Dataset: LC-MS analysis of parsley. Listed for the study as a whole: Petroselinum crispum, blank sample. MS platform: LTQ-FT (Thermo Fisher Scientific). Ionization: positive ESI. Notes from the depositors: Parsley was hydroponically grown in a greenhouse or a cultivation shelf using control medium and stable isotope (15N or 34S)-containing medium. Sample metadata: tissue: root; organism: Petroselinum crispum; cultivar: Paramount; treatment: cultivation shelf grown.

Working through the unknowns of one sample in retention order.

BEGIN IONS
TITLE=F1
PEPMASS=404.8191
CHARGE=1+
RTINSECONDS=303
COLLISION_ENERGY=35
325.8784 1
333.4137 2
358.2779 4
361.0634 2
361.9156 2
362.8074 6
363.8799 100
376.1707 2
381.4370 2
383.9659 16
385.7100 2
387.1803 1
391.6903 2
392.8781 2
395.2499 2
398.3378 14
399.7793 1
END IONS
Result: Likely inorganic or metal-containing ion. (p = 0.65)

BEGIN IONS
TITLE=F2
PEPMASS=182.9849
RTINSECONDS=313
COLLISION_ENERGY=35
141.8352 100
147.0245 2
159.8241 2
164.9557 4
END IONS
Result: Likely inorganic or metal-containing ion. (p = 0.65) The spectrum may be mixed.

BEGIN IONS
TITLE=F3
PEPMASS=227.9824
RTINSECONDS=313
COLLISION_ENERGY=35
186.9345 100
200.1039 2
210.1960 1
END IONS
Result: Likely inorganic or metal-containing ion. This scan alone may not settle the call. (p = 0.78)

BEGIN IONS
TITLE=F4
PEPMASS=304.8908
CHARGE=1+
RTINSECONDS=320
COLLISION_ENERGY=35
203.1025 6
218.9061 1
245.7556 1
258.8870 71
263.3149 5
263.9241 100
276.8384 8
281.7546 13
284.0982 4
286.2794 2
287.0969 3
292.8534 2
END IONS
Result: Likely inorganic or metal-containing ion. (p = 0.65)

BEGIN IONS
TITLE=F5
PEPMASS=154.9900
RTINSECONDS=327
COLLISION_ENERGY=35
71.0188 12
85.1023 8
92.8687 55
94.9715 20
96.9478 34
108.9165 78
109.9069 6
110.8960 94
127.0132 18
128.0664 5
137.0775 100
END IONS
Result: Likely inorganic or metal-containing ion. (p = 0.65)

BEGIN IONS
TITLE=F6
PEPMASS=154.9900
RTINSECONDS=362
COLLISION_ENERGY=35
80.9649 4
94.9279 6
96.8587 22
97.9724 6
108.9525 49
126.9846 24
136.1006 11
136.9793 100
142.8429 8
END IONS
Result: Likely inorganic or metal-containing ion. (p = 0.65) The spectrum may be mixed.

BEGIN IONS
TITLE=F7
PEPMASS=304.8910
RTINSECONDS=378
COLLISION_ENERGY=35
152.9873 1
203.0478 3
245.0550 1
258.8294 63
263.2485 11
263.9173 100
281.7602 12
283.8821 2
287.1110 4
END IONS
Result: Likely inorganic or metal-containing ion. (p = 0.65)

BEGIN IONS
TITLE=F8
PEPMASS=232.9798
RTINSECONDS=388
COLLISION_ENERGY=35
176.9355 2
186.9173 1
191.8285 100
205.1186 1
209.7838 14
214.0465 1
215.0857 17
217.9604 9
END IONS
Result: Likely inorganic or metal-containing ion. This scan alone may not settle the call. (p = 0.78)

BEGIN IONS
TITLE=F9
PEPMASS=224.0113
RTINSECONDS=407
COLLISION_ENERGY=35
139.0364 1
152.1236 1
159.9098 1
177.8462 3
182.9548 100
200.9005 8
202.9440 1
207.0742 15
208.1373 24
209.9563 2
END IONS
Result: Likely inorganic or metal-containing ion. (p = 0.80)

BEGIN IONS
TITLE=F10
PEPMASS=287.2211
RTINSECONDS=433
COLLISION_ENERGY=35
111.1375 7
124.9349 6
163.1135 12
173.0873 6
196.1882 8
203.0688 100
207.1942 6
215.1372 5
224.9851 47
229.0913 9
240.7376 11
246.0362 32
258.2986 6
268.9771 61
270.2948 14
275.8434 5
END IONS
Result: Tentative composition C16H31O4+. This scan alone may not settle the call. Some main peaks are unassigned, so the spectrum may be mixed.

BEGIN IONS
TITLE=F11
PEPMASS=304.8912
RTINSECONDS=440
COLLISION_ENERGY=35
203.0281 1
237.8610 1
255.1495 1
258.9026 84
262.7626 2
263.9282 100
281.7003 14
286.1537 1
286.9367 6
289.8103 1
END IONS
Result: Likely inorganic or metal-containing ion. (p = 0.65)

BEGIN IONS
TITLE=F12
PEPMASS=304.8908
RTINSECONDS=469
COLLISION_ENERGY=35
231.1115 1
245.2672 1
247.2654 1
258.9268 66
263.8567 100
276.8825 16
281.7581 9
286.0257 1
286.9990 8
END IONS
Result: Likely inorganic or metal-containing ion. (p = 0.65)

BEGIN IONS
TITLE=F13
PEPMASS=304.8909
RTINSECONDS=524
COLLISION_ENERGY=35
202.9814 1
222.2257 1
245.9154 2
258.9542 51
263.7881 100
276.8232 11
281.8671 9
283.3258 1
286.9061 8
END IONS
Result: Likely inorganic or metal-containing ion. (p = 0.65)

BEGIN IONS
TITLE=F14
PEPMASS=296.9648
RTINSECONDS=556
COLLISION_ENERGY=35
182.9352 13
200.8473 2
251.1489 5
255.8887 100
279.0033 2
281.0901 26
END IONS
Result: Likely inorganic or metal-containing ion. (p = 0.65)

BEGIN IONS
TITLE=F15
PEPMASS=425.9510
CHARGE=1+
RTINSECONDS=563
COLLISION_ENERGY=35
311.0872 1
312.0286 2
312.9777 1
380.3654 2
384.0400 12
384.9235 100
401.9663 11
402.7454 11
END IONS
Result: Likely inorganic or metal-containing ion. (p = 0.65)

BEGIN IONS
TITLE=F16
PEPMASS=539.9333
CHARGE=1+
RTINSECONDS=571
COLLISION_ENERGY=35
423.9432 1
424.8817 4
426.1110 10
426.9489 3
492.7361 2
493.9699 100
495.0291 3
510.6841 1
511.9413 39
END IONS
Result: Likely inorganic or metal-containing ion. (p = 0.65)

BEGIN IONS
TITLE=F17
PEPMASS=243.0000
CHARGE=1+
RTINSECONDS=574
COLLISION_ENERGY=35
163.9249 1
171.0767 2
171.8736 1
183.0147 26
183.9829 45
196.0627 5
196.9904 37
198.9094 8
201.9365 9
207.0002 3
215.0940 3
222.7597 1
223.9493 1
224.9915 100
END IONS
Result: Tentative composition C7H7N4O2S2+. This scan alone may not settle the call.

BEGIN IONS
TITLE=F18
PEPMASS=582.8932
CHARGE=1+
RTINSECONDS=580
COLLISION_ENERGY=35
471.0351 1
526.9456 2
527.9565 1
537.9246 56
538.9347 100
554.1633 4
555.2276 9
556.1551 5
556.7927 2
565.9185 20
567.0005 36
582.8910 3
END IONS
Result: Likely inorganic or metal-containing ion. (p = 0.65)

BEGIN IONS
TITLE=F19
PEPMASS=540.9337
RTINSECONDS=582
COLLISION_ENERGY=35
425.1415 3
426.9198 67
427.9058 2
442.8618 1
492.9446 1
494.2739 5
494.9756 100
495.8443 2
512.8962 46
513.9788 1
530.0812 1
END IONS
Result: Likely inorganic or metal-containing ion. (p = 0.65)

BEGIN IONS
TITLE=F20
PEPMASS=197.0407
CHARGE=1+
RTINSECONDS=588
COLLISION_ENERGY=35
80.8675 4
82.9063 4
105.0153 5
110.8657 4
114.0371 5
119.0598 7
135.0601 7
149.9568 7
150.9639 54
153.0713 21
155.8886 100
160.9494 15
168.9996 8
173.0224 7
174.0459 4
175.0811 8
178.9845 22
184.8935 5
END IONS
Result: Likely inorganic or metal-containing ion. (p = 0.65)

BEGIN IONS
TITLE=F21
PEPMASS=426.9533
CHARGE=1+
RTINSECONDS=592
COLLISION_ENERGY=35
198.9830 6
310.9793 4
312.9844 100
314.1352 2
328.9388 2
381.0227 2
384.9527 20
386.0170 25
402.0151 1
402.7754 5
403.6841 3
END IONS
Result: Likely inorganic or metal-containing ion. (p = 0.65)

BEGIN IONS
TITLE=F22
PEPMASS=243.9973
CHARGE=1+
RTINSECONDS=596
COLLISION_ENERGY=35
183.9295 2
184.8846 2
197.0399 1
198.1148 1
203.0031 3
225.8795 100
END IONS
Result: Likely inorganic or metal-containing ion. This scan alone may not settle the call. (p = 0.78)

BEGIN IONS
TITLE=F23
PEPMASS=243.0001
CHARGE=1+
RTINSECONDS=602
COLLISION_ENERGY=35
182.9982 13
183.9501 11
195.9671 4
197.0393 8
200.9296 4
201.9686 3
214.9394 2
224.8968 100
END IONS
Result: Likely inorganic or metal-containing ion. (p = 0.65)

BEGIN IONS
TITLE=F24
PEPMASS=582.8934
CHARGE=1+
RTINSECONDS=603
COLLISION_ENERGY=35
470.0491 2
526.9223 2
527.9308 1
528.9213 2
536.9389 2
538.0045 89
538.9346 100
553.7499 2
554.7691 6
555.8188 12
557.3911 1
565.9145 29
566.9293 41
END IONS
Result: Likely inorganic or metal-containing ion. (p = 0.65)

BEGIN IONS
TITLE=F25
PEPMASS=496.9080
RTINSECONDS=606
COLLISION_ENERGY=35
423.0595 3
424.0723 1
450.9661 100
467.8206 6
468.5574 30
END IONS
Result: Likely inorganic or metal-containing ion. (p = 0.65) The spectrum may be mixed.
